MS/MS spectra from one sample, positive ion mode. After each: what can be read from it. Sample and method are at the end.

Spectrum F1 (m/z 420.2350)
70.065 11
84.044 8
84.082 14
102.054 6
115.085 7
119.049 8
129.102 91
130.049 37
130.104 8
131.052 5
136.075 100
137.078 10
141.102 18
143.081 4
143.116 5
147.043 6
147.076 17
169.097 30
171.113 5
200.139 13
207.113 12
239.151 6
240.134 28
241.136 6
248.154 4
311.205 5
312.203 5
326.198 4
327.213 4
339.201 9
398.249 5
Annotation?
By mass alone: 147.076 C5H11N2O3+, 102.054 C4H8NO2+, 84.082 C5H10N+, 70.065 C4H8N+. Observed at 2.4 min.

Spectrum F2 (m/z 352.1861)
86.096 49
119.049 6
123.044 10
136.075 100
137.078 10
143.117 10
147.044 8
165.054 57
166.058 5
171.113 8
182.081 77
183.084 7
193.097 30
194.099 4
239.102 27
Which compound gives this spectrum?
[M+H]+ of C17H25N3O5; a weak lead is Leu-Gly-Tyr, CC(C)CC(N)C(=O)NCC(=O)NC(Cc1ccc(O)cc1)C(=O)O or something close to it. Likely class: Polypeptides. Confidence 0.51. Observed at 2.5 min.
Peaks:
  86.096 C5H12N+
  119.049 C8H7O+
  123.044 C7H7O2+
  136.075 C8H10NO+
  143.117 C7H15N2O+
  147.044 C9H7O2+
  165.054 C9H9O3+ loss of C8H17N3O2
  171.113 C8H15N2O2+ loss of C9H11NO3
  182.081 C9H12NO3+ loss of C8H14N2O2
  193.097 C10H13N2O2+ loss of C7H13NO3
  239.102 C11H15N2O4+ loss of C6H11NO
Structure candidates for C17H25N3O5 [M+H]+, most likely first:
  Leu-Gly-Tyr, CC(C)CC(N)C(=O)NCC(=O)NC(Cc1ccc(O)cc1)C(=O)O: 0.51
  Ile-Gly-Tyr, CCC(C)C(N)C(=O)NCC(=O)NC(Cc1ccc(O)cc1)C(=O)O: 0.07
  Gly-Leu-Tyr, CC(C)CC(NC(=O)CN)C(=O)NC(Cc1ccc(O)cc1)C(=O)O: 0.04
  none of these: 0.38

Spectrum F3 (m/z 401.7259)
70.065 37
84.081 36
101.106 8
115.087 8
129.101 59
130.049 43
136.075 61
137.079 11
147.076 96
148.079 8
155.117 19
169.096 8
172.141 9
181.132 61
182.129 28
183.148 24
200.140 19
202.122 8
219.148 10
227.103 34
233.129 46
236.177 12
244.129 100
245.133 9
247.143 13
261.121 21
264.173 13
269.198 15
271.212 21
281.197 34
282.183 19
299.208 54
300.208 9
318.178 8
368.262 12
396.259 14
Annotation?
By mass alone: 147.076 C5H11N2O3+, 115.087 C5H11N2O+, 101.106 C5H13N2+, 84.081 C5H10N+, 70.065 C4H8N+. Commonly read as 84.081 (lysine or pipecolate immonium), 70.065 (proline immonium), though other structures fit. Observed at 2.5 min.

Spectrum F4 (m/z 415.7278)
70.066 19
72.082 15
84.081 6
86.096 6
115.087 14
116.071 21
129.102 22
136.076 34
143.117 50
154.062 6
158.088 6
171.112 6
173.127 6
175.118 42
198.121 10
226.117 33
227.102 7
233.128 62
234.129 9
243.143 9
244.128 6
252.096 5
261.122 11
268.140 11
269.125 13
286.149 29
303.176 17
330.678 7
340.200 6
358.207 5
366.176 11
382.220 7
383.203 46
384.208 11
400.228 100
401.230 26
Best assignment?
By mass alone: 116.071 C5H10NO2+, 115.087 C5H11N2O+, 86.096 C5H12N+, 84.081 C5H10N+, 72.082 C4H10N+, 70.066 C4H8N+. Commonly read as 70.066 (proline immonium), though other structures fit. Observed at 2.5 min.

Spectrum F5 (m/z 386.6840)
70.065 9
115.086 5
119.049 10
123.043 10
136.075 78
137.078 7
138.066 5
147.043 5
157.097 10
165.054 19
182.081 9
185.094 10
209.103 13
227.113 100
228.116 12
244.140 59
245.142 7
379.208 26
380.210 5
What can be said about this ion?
By mass alone: 115.086 C5H11N2O+, 70.065 C4H8N+. Observed at 2.5 min.

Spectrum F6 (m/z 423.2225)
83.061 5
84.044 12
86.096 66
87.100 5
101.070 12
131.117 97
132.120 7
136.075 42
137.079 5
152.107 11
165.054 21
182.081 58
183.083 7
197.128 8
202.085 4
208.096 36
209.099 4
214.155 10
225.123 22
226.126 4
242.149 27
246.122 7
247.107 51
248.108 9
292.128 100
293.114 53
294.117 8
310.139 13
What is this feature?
[M+H]+ of C20H30N4O6; a weak lead is Leu-Gln-Tyr, CC(C)CC(N)C(=O)NC(CCC(N)=O)C(=O)NC(Cc1ccc(O)cc1)C(=O)O or something close to it. Confidence 0.52. Observed at 2.5 min.
Peaks:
  83.061 C4H7N2+
  84.044 C4H6NO+
  86.096 C5H12N+
  101.070 C4H9N2O+
  131.117 C6H15N2O+
  136.075 C8H10NO+
  152.107 C9H14NO+
  165.054 C9H9O3+
  182.081 C9H12NO3+
  197.128 C10H17N2O2+
  214.155 C10H20N3O2+
  225.123 C11H17N2O3+ loss of C9H14N2O3
  242.149 C11H20N3O3+ loss of C9H11NO3
  246.122 C13H16N3O2+ loss of C7H15NO4
  247.107 C13H15N2O3+ loss of C7H16N2O3
  292.128 C14H18N3O4+ loss of C6H13NO2
  293.114 C14H17N2O5+ loss of C6H14N2O
  310.139 C14H20N3O5+ loss of C6H11NO
Structure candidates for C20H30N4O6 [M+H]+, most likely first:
  Leu-Gln-Tyr, CC(C)CC(N)C(=O)NC(CCC(N)=O)C(=O)NC(Cc1ccc(O)cc1)C(=O)O: 0.41
  Ile-Gln-Tyr, CCC(C)C(N)C(=O)NC(CCC(N)=O)C(=O)NC(Cc1ccc(O)cc1)C(=O)O: 0.16
  none of these: 0.43

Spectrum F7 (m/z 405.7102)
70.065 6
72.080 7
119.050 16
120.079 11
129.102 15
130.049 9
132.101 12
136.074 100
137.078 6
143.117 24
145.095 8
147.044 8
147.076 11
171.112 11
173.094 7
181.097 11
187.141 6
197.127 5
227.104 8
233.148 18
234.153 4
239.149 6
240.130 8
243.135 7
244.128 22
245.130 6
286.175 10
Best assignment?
By mass alone: 147.076 C5H11N2O3+, 72.080 C4H10N+, 70.065 C4H8N+. Observed at 2.6 min.

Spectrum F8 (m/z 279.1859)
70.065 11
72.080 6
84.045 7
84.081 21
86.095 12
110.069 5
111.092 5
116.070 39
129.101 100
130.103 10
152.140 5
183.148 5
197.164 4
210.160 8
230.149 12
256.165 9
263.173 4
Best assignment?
By mass alone: 116.070 C5H10NO2+, 86.095 C5H12N+, 84.081 C5H10N+, 72.080 C4H10N+, 70.065 C4H8N+. Commonly read as 84.081 (lysine or pipecolate immonium), though other structures fit. Observed at 2.6 min.

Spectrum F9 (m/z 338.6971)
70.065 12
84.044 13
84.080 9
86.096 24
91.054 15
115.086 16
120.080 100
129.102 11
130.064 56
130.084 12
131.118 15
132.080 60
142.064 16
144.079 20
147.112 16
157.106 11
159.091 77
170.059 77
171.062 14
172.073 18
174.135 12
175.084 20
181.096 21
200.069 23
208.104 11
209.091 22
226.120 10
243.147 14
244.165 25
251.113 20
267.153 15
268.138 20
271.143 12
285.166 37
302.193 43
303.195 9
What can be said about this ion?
By mass alone: 115.086 C5H11N2O+, 86.096 C5H12N+, 84.080 C5H10N+, 84.044 C4H6NO+, 70.065 C4H8N+. Commonly read as 86.096 (leucine or isoleucine immonium), though other structures fit. Observed at 2.6 min.

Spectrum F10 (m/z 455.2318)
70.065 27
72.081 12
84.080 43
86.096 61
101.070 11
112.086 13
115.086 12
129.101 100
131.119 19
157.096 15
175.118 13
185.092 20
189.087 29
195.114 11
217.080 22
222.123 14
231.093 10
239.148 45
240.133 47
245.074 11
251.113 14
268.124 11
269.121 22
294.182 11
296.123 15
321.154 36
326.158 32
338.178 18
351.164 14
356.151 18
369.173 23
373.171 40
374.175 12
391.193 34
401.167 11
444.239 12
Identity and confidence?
By mass alone: 115.086 C5H11N2O+, 101.070 C4H9N2O+, 86.096 C5H12N+, 84.080 C5H10N+, 72.081 C4H10N+, 70.065 C4H8N+. Commonly read as 86.096 (leucine or isoleucine immonium), 84.080 (lysine or pipecolate immonium), 70.065 (proline immonium), though other structures fit. Observed at 2.6 min.

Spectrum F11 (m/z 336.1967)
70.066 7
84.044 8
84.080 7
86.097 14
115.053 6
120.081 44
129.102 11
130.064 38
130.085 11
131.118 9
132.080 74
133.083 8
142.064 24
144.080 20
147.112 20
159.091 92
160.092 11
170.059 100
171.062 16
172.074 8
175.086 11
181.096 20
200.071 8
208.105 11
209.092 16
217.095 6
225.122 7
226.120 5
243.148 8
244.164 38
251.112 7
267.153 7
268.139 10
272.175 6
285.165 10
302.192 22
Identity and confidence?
By mass alone: 147.112 C6H15N2O2+, 86.097 C5H12N+, 84.080 C5H10N+, 70.066 C4H8N+. Observed at 2.6 min.

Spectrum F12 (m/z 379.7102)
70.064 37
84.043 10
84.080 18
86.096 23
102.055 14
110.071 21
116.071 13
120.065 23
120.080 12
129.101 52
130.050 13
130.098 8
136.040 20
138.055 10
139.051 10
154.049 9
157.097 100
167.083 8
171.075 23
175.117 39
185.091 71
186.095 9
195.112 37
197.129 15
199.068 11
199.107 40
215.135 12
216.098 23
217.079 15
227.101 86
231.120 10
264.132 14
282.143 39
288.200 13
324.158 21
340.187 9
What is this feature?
By mass alone: 120.065 C4H10NO3+, 116.071 C5H10NO2+, 102.055 C4H8NO2+, 86.096 C5H12N+, 84.080 C5H10N+, 70.064 C4H8N+. Commonly read as 86.096 (leucine or isoleucine immonium), 84.080 (lysine or pipecolate immonium), 70.064 (proline immonium), though other structures fit. Observed at 2.6 min.

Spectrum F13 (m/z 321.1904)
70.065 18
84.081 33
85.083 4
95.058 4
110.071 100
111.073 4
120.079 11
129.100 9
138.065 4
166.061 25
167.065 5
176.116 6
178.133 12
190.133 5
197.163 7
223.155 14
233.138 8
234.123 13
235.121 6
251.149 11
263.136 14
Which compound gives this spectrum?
By mass alone: 84.081 C5H10N+, 70.065 C4H8N+. Commonly read as 84.081 (lysine or pipecolate immonium), 70.065 (proline immonium), though other structures fit. Observed at 2.6 min.

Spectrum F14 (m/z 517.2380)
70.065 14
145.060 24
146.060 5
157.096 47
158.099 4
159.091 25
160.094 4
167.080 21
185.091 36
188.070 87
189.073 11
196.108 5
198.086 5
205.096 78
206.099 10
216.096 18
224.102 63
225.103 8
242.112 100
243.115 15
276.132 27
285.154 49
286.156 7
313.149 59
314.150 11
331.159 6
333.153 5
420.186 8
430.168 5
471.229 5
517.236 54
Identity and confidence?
Ion C24H33N6O7+, likely [M+H]+ of C24H32N6O7; structure open. Likely class: Polypeptides. A better scan would help confirm this. Confidence 0.87. Observed at 2.6 min.
Peaks:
  70.065 C4H8N+
  145.060 C5H9N2O3+
  146.060 C9H8NO+
  159.091 C10H11N2+
  196.108 C9H14N3O2+
  276.132 C9H18N5O5+
  333.153 C11H21N6O6+ loss of C13H12O
  420.186 C19H26N5O6+ loss of C5H7NO
  517.236 C24H33N6O7+ (precursor)
Structure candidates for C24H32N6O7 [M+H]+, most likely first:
  CC(NC(=O)CNC(=O)C(CO)NC(=O)C1CCCN1)C(=O)NC(Cc1c[nH]c2ccccc12)C(=O)O (in silico): 0.19
  none of these: 0.81

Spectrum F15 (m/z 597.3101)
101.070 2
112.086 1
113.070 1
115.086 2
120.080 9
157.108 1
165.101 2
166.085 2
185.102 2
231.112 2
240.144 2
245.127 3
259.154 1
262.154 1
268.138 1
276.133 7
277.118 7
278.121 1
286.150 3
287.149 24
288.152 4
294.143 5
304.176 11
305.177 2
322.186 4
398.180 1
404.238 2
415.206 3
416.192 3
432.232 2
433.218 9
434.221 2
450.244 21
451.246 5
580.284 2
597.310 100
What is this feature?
By mass alone: 115.086 C5H11N2O+, 101.070 C4H9N2O+. Formula candidates: C23H45N6O12+ (score 0.13, explains 100%). Observed at 2.7 min.

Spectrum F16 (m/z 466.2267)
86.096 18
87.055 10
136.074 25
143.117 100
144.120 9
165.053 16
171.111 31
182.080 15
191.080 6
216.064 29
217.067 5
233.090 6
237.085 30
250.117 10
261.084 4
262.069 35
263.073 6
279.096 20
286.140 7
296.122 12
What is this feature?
Tentative composition C21H32N5O7+. A better scan would help confirm this. Confidence 0.73. Observed at 2.7 min.
Peaks:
  86.096 C5H12N+
  87.055 C3H7N2O+
  261.084 C8H13N4O6+
  286.140 C12H20N3O5+ loss of C9H12N2O2
Structure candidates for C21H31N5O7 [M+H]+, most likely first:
  CC(C)CC(NC(=O)CN)C(=O)NC(CC(N)=O)C(=O)NC(Cc1ccc(O)cc1)C(=O)O (in silico): 0.11
  none of these: 0.89

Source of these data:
Sample origin: Mus musculus
MS platform: impact
Method: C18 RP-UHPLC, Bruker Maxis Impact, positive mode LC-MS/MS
